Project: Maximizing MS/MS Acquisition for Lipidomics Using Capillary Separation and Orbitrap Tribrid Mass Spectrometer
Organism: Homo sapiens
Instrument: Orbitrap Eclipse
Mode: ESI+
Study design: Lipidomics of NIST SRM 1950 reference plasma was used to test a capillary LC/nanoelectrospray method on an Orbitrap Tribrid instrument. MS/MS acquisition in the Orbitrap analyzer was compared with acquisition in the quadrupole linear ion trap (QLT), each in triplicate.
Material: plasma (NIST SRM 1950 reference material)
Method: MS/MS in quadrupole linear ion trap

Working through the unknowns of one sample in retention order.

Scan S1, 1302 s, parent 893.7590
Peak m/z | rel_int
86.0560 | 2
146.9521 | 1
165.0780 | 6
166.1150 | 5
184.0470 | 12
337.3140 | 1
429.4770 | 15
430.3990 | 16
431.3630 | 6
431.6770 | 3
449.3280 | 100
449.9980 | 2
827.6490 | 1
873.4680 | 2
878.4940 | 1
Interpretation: The ion is C58H101O6+. This scan alone may not settle the call.

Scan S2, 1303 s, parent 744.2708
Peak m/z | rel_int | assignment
69.0110 | 10 | 
73.9530 | 7 | 
83.0970 | 22 | 
85.0981 | 3 | 
111.0450 | 6 | 
154.1340 | 3 | 
184.1130 | 6 | 
196.2060 | 3 | 
240.3010 | 23 | 
266.0490 | 5 | C8H12NO9+
356.7440 | 2 | 
454.7660 | 3 | 
469.6950 | 3 | 
490.0100 | 100 | C16H12NO17+
496.9150 | 5 | 
511.8370 | 6 | 
533.7210 | 12 | 
534.1650 | 17 | C18H32NO17+
538.8561 | 8 | 
620.9030 | 5 | 
700.3410 | 6 | 
744.2620 | 18 | precursor
Interpretation: Best ion formula, uncertain: C33H46NO18+. (p = 0.54)

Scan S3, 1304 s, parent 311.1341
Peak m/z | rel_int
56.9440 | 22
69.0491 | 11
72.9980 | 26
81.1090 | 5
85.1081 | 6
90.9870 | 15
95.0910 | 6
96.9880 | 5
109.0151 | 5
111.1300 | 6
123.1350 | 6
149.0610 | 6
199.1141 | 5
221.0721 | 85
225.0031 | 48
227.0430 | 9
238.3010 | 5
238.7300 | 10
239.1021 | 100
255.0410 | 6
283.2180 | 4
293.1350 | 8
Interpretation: Likely siloxane background ion. This scan alone may not settle the call. (p = 0.93)
